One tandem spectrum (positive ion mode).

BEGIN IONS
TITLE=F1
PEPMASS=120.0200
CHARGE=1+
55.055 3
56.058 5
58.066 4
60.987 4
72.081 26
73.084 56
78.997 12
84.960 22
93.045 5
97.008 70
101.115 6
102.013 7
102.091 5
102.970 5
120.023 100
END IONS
Unassigned. RT = 19 s

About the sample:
Source given for the study: food fermentation metagenome
Instrument: Q Exactive
Study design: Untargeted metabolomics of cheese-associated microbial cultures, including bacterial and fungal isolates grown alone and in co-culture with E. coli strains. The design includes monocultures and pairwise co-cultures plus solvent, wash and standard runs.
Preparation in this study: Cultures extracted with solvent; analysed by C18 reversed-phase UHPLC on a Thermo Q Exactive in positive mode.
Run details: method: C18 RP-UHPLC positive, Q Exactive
Dataset: cheese cultures - Jan 2018
